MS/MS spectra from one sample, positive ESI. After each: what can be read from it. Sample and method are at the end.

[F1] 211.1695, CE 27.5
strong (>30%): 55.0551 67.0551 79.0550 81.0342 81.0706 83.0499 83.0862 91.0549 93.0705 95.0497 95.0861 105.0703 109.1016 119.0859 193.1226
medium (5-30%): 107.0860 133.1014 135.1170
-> Ion C13H23O2+, likely [M+H]+ of C13H22O2; structure open.
Assigned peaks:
55.0551 C4H7+ (loss of C9H16O2)
67.0551 C5H7+ (loss of C8H16O2)
79.0550 C6H7+ (loss of C7H16O2)
81.0342 C5H5O+ (loss of C8H18O)
81.0706 C6H9+ (loss of C7H14O2)
83.0499 C5H7O+ (loss of C8H16O)
83.0862 C6H11+ (loss of C7H12O2)
91.0549 C7H7+ (loss of C6H16O2)
93.0705 C7H9+ (loss of C6H14O2)
95.0497 C6H7O+ (loss of C7H16O)
95.0861 C7H11+ (loss of C6H12O2)
105.0703 C8H9+ (loss of C5H14O2)
107.0860 C8H11+ (loss of C5H12O2)
109.1016 C8H13+ (loss of C5H10O2)
133.1014 C10H13+ (loss of C3H10O2)
135.1170 C10H15+ (loss of C3H8O2)

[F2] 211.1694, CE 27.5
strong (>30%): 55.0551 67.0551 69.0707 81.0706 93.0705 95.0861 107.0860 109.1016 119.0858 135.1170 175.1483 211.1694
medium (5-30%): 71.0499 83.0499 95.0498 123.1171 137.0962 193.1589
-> Probably FA 13:1;O, C13H24O3, as [M+H-H2O]+.
Assigned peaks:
55.0551 C4H7+ (loss of C9H16O2)
67.0551 C5H7+ (loss of C8H16O2)
69.0707 C5H9+ (loss of C8H14O2)
71.0499 C4H7O+ (loss of C9H16O)
81.0706 C6H9+ (loss of C7H14O2)
83.0499 C5H7O+ (loss of C8H16O)
93.0705 C7H9+ (loss of C6H14O2)
95.0498 C6H7O+ (loss of C7H16O)
95.0861 C7H11+ (loss of C6H12O2)
107.0860 C8H11+ (loss of C5H12O2)
109.1016 C8H13+ (loss of C5H10O2)
123.1171 C9H15+ (loss of C4H8O2)
135.1170 C10H15+ (loss of C3H8O2)
137.0962 C9H13O+ (loss of C4H10O)
175.1483 C13H19+ (loss of 2 H2O)
193.1589 C13H21O+ (loss of H2O)
211.1694 precursor

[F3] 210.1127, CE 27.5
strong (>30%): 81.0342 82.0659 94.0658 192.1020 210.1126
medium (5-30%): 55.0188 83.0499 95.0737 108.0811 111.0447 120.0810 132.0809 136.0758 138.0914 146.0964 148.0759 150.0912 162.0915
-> Ion formula probably C11H16NO3+.
Assigned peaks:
55.0188 C3H3O+ (loss of C8H13NO2)
81.0342 C5H5O+ (loss of C6H11NO2)
82.0659 C5H8N+ (loss of C6H8O3)
83.0499 C5H7O+ (loss of C6H9NO2)
94.0658 C6H8N+ (loss of C5H8O3)
108.0811 C7H10N+ (loss of C4H6O3)
111.0447 C6H7O2+ (loss of C5H9NO)
120.0810 C8H10N+ (loss of C3H6O3)
132.0809 C9H10N+ (loss of C2H6O3)
136.0758 C8H10NO+ (loss of C3H6O2)
138.0914 C8H12NO+ (loss of C3H4O2)
146.0964 C10H12N+ (loss of CH2O2 + H2O)
148.0759 C9H10NO+ (loss of C2H6O2)
150.0912 C9H12NO+ (loss of C2H4O2)
162.0915 C10H12NO+ (loss of CH4O2)
192.1020 C11H14NO2+ (loss of H2O)
210.1126 precursor

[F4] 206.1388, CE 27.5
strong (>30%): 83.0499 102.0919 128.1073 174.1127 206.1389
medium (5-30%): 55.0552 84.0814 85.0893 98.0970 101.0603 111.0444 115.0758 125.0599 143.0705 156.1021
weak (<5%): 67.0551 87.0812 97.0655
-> Ion C9H20NO4+, likely [M+H]+ of C9H19NO4; structure open.
Assigned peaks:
55.0552 C4H7+ (loss of C5H13NO4)
67.0551 C5H7+ (loss of C4H13NO4)
83.0499 C5H7O+ (loss of C4H13NO3)
84.0814 C5H10N+ (loss of C4H10O4)
87.0812 C5H11O+ (loss of C4H9NO3)
97.0655 C6H9O+ (loss of C3H11NO3)
98.0970 C6H12N+ (loss of C3H8O4)
101.0603 C5H9O2+ (loss of C4H11NO2)
102.0919 C5H12NO+ (loss of C4H8O3)
111.0444 C6H7O2+ (loss of C3H13NO2)
115.0758 C6H11O2+ (loss of C3H9NO2)
125.0599 C7H9O2+ (loss of C2H11NO2)
128.1073 C7H14NO+ (loss of C2H6O3)
143.0705 C7H11O3+ (loss of C2H9NO)
156.1021 C8H14NO2+ (loss of CH6O2)
174.1127 C8H16NO3+ (loss of CH4O)
206.1389 precursor

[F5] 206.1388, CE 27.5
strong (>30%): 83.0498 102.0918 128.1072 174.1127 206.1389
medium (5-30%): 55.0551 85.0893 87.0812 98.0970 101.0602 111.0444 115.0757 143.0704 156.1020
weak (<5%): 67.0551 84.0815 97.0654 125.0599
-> Ion C9H20NO4+, likely [M+H]+ of C9H19NO4; structure open.
Assigned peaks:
55.0551 C4H7+ (loss of C5H13NO4)
67.0551 C5H7+ (loss of C4H13NO4)
83.0498 C5H7O+ (loss of C4H13NO3)
84.0815 C5H10N+ (loss of C4H10O4)
87.0812 C5H11O+ (loss of C4H9NO3)
97.0654 C6H9O+ (loss of C3H11NO3)
98.0970 C6H12N+ (loss of C3H8O4)
101.0602 C5H9O2+ (loss of C4H11NO2)
102.0918 C5H12NO+ (loss of C4H8O3)
111.0444 C6H7O2+ (loss of C3H13NO2)
115.0757 C6H11O2+ (loss of C3H9NO2)
125.0599 C7H9O2+ (loss of C2H11NO2)
128.1072 C7H14NO+ (loss of C2H6O3)
143.0704 C7H11O3+ (loss of C2H9NO)
156.1020 C8H14NO2+ (loss of CH6O2)
174.1127 C8H16NO3+ (loss of CH4O)
206.1389 precursor

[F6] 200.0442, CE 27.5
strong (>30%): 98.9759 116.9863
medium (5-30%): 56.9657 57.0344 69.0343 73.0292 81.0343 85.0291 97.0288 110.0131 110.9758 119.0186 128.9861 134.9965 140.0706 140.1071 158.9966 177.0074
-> Reads as calcium adduct ion (CaC4H13N2O3Na+).

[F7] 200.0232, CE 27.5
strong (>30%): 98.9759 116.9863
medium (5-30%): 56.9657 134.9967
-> Reads as inorganic or metal-containing ion.

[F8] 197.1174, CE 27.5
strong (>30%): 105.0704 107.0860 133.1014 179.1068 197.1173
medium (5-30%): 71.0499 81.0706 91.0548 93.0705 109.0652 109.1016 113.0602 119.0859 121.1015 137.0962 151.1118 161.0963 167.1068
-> Likely Loliolide, CC1(C)CC(O)CC2(C)OC(=O)C=C12 (C11H16O3, [M+H]+).
Assigned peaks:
71.0499 C4H7O+ (loss of C7H10O2)
81.0706 C6H9+ (loss of C5H8O3)
91.0548 C7H7+ (loss of C4H10O3)
93.0705 C7H9+ (loss of C4H8O3)
105.0704 C8H9+ (loss of C3H8O3)
107.0860 C8H11+ (loss of C3H6O3)
109.0652 C7H9O+ (loss of C4H8O2)
109.1016 C8H13+ (loss of C3H4O3)
113.0602 C6H9O2+ (loss of C5H8O)
119.0859 C9H11+ (loss of C2H6O3)
121.1015 C9H13+ (loss of C2H4O3)
133.1014 C10H13+ (loss of CH2O2 + H2O)
137.0962 C9H13O+ (loss of C2H4O2)
151.1118 C10H15O+ (loss of CH2O2)
161.0963 C11H13O+ (loss of 2 H2O)
167.1068 C10H15O2+ (loss of CH2O)
179.1068 C11H15O2+ (loss of H2O)
197.1173 precursor
Ranked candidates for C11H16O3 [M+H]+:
72% Loliolide, CC1(C)CC(O)CC2(C)OC(=O)C=C12
5% CC1C2CC(C1CO)C1C(=O)OCC21
23% something else

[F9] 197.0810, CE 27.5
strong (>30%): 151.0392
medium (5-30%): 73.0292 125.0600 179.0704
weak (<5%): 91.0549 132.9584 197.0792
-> [M+H]+ of C10H12O4; best candidate, uncertain: beta-Hydroxypropiovanillone, COc1cc(C(=O)CCO)ccc1O.
Assigned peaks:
73.0292 C3H5O2+ (loss of C7H8O2)
91.0549 C7H7+ (loss of C3H6O4)
125.0600 C7H9O2+ (loss of C3H4O2)
151.0392 C8H7O3+ (loss of C2H6O)
179.0704 C10H11O3+ (loss of H2O)
197.0792 precursor
Ranked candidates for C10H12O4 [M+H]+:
62% beta-Hydroxypropiovanillone, COc1cc(C(=O)CCO)ccc1O
38% something else

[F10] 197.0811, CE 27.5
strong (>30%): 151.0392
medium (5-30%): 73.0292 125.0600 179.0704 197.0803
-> [M+H]+ of C10H12O4; best candidate, uncertain: beta-Hydroxypropiovanillone, COc1cc(C(=O)CCO)ccc1O. Class: Organooxygen compounds.
Assigned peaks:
73.0292 C3H5O2+ (loss of C7H8O2)
125.0600 C7H9O2+ (loss of C3H4O2)
151.0392 C8H7O3+ (loss of C2H6O)
179.0704 C10H11O3+ (loss of H2O)
197.0803 precursor
Ranked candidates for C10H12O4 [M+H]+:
57% beta-Hydroxypropiovanillone, COc1cc(C(=O)CCO)ccc1O
3% 3-hydroxy-1-(3-hydroxy-4-methoxyphenyl)propan-1-one, COc1ccc(C(=O)CCO)cc1O
40% something else

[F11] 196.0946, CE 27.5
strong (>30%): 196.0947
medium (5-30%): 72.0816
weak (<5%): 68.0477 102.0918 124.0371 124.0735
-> Ion C8H15NNaO3+, likely [M+Na]+ of C8H15NO3; structure open.
Assigned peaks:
68.0477 C2H7NNa+ (loss of C6H8O3)
72.0816 C4H10N+ (loss of C4H5NaO3)
102.0918 C5H12NO+ (loss of C3H3NaO2)
124.0371 C4H7NNaO2+ (loss of C4H8O)
124.0735 C5H11NNaO+ (loss of C3H4O2)
196.0947 precursor

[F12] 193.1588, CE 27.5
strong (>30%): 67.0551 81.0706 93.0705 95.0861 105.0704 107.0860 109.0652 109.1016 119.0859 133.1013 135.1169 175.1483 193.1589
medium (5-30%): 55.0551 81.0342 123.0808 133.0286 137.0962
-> Ion C13H21O+, likely [M+H]+ of C13H20O; structure open.
Assigned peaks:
55.0551 C4H7+ (loss of C9H14O)
67.0551 C5H7+ (loss of C8H14O)
81.0342 C5H5O+ (loss of C8H16)
81.0706 C6H9+ (loss of C7H12O)
93.0705 C7H9+ (loss of C6H12O)
95.0861 C7H11+ (loss of C6H10O)
105.0704 C8H9+ (loss of C5H12O)
107.0860 C8H11+ (loss of C5H10O)
109.0652 C7H9O+ (loss of C6H12)
109.1016 C8H13+ (loss of C5H8O)
119.0859 C9H11+ (loss of C4H10O)
123.0808 C8H11O+ (loss of C5H10)
133.1013 C10H13+ (loss of C3H8O)
135.1169 C10H15+ (loss of C3H6O)
137.0962 C9H13O+ (loss of C4H8)
175.1483 C13H19+ (loss of H2O)
193.1589 precursor
Ranked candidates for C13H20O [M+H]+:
9% Ionone, CC(=O)C=CC1C(C)=CCCC1(C)C
5% 1-(3-methyl-6-prop-1-en-2-ylcyclohex-2-en-1-yl)propan-2-one, C=C(C)C1CCC(C)=CC1CC(C)=O
4% pseudoionone, CC(=O)C=CC=C(C)CCC=C(C)C
82% something else

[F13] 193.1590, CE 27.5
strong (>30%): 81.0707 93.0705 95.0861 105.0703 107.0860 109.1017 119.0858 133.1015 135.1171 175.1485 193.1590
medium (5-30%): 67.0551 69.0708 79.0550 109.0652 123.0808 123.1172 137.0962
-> Ion C13H21O+, likely [M+H]+ of C13H20O; structure open.
Assigned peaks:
67.0551 C5H7+ (loss of C8H14O)
69.0708 C5H9+ (loss of C8H12O)
79.0550 C6H7+ (loss of C7H14O)
81.0707 C6H9+ (loss of C7H12O)
93.0705 C7H9+ (loss of C6H12O)
95.0861 C7H11+ (loss of C6H10O)
105.0703 C8H9+ (loss of C5H12O)
107.0860 C8H11+ (loss of C5H10O)
109.0652 C7H9O+ (loss of C6H12)
109.1017 C8H13+ (loss of C5H8O)
119.0858 C9H11+ (loss of C4H10O)
123.0808 C8H11O+ (loss of C5H10)
123.1172 C9H15+ (loss of C4H6O)
133.1015 C10H13+ (loss of C3H8O)
135.1171 C10H15+ (loss of C3H6O)
137.0962 C9H13O+ (loss of C4H8)
175.1485 C13H19+ (loss of H2O)
193.1590 precursor
Ranked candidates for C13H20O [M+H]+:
9% Ionone, CC(=O)C=CC1C(C)=CCCC1(C)C
5% 1-(3-methyl-6-prop-1-en-2-ylcyclohex-2-en-1-yl)propan-2-one, C=C(C)C1CCC(C)=CC1CC(C)=O
4% pseudoionone, CC(=O)C=CC=C(C)CCC=C(C)C
82% something else

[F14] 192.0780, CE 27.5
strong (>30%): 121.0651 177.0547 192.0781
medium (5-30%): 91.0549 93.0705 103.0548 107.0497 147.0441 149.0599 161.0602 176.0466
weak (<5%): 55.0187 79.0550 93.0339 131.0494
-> By mass alone: 121.0651 C8H9O+, 107.0497 C7H7O+, 103.0548 C8H7+.

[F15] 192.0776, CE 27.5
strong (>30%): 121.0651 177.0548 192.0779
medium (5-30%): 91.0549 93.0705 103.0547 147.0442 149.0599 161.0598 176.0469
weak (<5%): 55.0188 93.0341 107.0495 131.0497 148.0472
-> By mass alone: 121.0651 C8H9O+, 103.0547 C8H7+, 93.0705 C7H9+.

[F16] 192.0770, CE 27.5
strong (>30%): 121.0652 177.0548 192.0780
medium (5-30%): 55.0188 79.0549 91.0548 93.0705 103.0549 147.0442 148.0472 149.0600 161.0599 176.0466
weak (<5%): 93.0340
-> Ion formula probably C9H10N3O2+. This spectrum alone may not be enough to confirm it.

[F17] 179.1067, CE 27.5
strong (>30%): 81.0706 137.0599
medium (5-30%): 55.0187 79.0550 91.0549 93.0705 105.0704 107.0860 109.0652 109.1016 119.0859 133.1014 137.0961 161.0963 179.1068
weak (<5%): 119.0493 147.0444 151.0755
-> Ion C11H15O2+, likely [M+H]+ of C11H14O2; structure open.
Assigned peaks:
55.0187 C3H3O+ (loss of C8H12O)
79.0550 C6H7+ (loss of C5H8O2)
81.0706 C6H9+ (loss of C5H6O2)
91.0549 C7H7+ (loss of C4H8O2)
93.0705 C7H9+ (loss of C4H6O2)
105.0704 C8H9+ (loss of C3H6O2)
107.0860 C8H11+ (loss of C3H4O2)
109.0652 C7H9O+ (loss of C4H6O)
109.1016 C8H13+ (loss of C3H2O2)
119.0493 C8H7O+ (loss of C3H8O)
119.0859 C9H11+ (loss of C2H4O2)
133.1014 C10H13+ (loss of CH2O2)
137.0599 C8H9O2+ (loss of C3H6)
137.0961 C9H13O+ (loss of C2H2O)
151.0755 C9H11O2+ (loss of C2H4)
161.0963 C11H13O+ (loss of H2O)
179.1068 precursor

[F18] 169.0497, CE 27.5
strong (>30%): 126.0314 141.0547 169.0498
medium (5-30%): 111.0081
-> [M+H]+ of C8H8O4; best candidate, uncertain: 2,6-Dimethoxyquinone, COC1=CC(=O)C=C(OC)C1=O.
Assigned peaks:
111.0081 C5H3O3+ (loss of C3H6O)
126.0314 C6H6O3+•
141.0547 C7H9O3+ (loss of CO)
169.0498 precursor
Ranked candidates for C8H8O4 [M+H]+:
58% 2,6-Dimethoxyquinone, COC1=CC(=O)C=C(OC)C1=O
14% 2,5-Dimethoxy-1,4-benzoquinone, COC1=CC(=O)C(OC)=CC1=O
5% 4,5-dimethoxycyclohexa-3,5-diene-1,2-dione, COC1=CC(=O)C(=O)C=C1OC
4% 3,5-dimethoxycyclohexa-3,5-diene-1,2-dione, COC1=CC(=O)C(=O)C(OC)=C1
19% something else

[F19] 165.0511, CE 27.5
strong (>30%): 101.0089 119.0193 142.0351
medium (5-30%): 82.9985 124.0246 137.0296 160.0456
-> Reads as magnesium adduct ion (MgC6H9N2O2+).

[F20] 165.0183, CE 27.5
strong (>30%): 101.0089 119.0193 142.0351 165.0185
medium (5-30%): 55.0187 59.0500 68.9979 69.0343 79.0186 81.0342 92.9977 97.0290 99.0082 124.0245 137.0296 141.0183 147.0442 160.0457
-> Losses from the precursor: C3H2O3 to 79.0186. By mass alone: 99.0082 C4H3O3+, 97.0290 C5H5O2+.

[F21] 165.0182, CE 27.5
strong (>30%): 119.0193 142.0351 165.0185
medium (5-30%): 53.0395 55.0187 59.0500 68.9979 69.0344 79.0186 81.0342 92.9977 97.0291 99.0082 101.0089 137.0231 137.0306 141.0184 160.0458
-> Losses from the precursor: CO to 137.0231, C3H2O3 to 79.0186. By mass alone: 137.0231 C7H5O3+, 99.0082 C4H3O3+.

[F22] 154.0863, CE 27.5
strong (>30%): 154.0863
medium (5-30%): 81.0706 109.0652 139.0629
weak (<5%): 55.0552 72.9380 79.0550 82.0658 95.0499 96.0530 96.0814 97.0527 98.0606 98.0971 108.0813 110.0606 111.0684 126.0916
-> Ion C8H12NO2+, likely [M+H]+ of C8H11NO2; structure open.
Assigned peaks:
55.0552 C4H7+ (loss of C4H5NO2)
79.0550 C6H7+ (loss of C2H5NO2)
81.0706 C6H9+ (loss of C2H3NO2)
82.0658 C5H8N+ (loss of C3H4O2)
95.0499 C6H7O+ (loss of C2H5NO)
96.0814 C6H10N+ (loss of C2H2O2)
98.0606 C5H8NO+ (loss of C3H4O)
98.0971 C6H12N+ (loss of C2O2)
108.0813 C7H10N+ (loss of CH2O2)
109.0652 C7H9O+ (loss of CH3NO)
110.0606 C6H8NO+ (loss of C2H4O)
126.0916 C7H12NO+ (loss of CO)
139.0629 C7H9NO2+•
154.0863 precursor

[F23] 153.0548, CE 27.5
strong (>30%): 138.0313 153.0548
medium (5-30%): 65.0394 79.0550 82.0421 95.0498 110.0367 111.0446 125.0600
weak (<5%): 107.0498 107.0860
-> Ion C8H9O3+, likely [M+H]+ of C8H8O3; structure open.
Assigned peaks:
65.0394 C5H5+ (loss of C3H4O3)
79.0550 C6H7+ (loss of C2H2O3)
95.0498 C6H7O+ (loss of C2H2O2)
107.0498 C7H7O+ (loss of CH2O2)
110.0367 C6H6O2+•
111.0446 C6H7O2+ (loss of C2H2O)
125.0600 C7H9O2+ (loss of CO)
138.0313 C7H6O3+•
153.0548 precursor
Ranked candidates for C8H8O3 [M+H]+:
18% 3-Methoxytropolone, COc1ccccc(O)c1=O
82% something else

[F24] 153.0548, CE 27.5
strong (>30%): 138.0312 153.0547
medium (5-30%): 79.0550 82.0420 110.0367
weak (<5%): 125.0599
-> Ion C8H9O3+, likely [M+H]+ of C8H8O3; structure open.
Assigned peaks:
79.0550 C6H7+ (loss of C2H2O3)
110.0367 C6H6O2+•
125.0599 C7H9O2+ (loss of CO)
138.0312 C7H6O3+•
153.0547 precursor
Ranked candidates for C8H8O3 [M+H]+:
18% 3-Methoxytropolone, COc1ccccc(O)c1=O
82% something else

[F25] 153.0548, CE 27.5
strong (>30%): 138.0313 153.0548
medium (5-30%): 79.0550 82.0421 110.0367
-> Ion C8H9O3+, likely [M+H]+ of C8H8O3; structure open.
Assigned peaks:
79.0550 C6H7+ (loss of C2H2O3)
110.0367 C6H6O2+•
138.0313 C7H6O3+•
153.0548 precursor
Ranked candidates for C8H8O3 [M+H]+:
18% 3-Methoxytropolone, COc1ccccc(O)c1=O
82% something else

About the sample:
Species named by the depositors: Amorpha fruticosa
Acquired on: Q Exactive
Project: Reference metabolome of Amorpha fruticosa, several tissues, redundant spectra removed
